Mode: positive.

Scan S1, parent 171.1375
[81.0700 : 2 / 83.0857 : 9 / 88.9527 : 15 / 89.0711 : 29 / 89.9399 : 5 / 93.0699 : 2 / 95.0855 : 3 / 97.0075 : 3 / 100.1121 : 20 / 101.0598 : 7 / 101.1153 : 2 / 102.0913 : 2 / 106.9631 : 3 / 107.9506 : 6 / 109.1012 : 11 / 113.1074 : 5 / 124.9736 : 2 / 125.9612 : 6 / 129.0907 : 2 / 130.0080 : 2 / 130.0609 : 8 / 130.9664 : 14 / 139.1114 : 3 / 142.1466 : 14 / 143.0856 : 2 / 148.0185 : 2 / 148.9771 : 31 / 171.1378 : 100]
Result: Low-mass fragments fit 113.1074 C6H13N2+, 109.1012 C8H13+, 100.1121 C6H14N+, 95.0855 C7H11+, 83.0857 C6H11+, 81.0700 C6H9+. Elutes at 522 s.

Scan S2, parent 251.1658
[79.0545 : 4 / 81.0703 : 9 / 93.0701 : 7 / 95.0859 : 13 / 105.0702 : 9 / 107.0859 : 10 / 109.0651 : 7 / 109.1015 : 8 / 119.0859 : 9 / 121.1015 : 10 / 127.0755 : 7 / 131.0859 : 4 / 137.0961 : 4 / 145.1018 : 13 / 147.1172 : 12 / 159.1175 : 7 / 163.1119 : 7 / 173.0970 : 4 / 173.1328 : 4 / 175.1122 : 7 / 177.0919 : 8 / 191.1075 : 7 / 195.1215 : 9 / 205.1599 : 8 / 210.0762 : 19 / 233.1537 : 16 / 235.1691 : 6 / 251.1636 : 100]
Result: Low-mass fragments fit 147.1172 C11H15+, 145.1018 C11H13+, 121.1015 C9H13+, 119.0859 C9H11+, 107.0859 C8H11+, 105.0702 C8H9+, 95.0859 C7H11+, 81.0703 C6H9+. Elutes at 527 s.

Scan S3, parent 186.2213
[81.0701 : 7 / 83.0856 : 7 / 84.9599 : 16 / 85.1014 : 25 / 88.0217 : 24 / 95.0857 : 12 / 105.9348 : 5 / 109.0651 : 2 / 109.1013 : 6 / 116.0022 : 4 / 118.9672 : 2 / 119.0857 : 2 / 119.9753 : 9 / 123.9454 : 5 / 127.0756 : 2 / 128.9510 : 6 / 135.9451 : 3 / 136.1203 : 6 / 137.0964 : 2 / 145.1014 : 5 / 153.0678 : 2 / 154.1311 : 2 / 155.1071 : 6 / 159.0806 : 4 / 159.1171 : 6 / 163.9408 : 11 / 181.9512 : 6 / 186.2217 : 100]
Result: Low-mass fragments fit 85.1014 C6H13+. Elutes at 523 s.

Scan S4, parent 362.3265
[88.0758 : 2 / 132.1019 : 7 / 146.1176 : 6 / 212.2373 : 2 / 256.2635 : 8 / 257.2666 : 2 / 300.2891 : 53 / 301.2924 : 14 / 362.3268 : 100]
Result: No annotation. Elutes at 526 s.

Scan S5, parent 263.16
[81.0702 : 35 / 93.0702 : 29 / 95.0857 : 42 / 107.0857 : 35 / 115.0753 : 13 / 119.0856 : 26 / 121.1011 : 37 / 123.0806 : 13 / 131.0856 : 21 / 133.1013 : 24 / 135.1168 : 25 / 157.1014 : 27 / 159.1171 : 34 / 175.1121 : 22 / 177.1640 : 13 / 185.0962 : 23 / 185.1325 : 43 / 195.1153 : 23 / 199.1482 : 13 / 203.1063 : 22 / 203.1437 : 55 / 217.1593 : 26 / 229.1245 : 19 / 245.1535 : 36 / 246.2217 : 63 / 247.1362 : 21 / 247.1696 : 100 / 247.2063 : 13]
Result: Low-mass fragments fit 159.1171 C12H15+, 157.1014 C12H13+, 121.1011 C9H13+, 119.0856 C9H11+, 107.0857 C8H11+, 95.0857 C7H11+, 93.0702 C7H9+, 81.0702 C6H9+. Elutes at 523 s.

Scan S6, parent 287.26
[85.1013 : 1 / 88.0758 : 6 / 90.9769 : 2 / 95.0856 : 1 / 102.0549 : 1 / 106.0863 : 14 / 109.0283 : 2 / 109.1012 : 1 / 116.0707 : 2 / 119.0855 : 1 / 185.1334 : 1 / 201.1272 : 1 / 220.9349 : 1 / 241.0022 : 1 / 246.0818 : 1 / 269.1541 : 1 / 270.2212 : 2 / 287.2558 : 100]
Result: Low-mass fragments fit 85.1013 C6H13+. Elutes at 527 s.

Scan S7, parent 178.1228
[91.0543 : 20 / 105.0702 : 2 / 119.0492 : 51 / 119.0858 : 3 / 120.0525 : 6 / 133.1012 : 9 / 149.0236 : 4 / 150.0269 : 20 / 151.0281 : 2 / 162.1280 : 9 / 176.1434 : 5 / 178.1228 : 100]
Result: Low-mass fragments fit 162.1280 C11H16N+, 133.1012 C10H13+, 119.0858 C9H11+, 91.0543 C7H7+. Elutes at 525 s.

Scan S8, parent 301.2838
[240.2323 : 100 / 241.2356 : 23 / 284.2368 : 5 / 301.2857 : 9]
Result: No confident match or formula. Elutes at 521 s.

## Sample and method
Source given for the study: environmental samples
Mass spectrometer: Q Exactive
Preparation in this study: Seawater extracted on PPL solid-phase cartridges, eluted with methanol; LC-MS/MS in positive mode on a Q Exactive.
Study design: Non-targeted LC-MS/MS of solid-phase (PPL) extracted dissolved organic matter from marine water sampled in a bay. The runs are samples of different extraction volumes plus many blanks; no treatment comparison is designed.
Material: seawater dissolved organic matter
Extract: PPL solid-phase extraction
Method: positive mode
Dataset: Marine DOM Hawaii K-Bay Survey
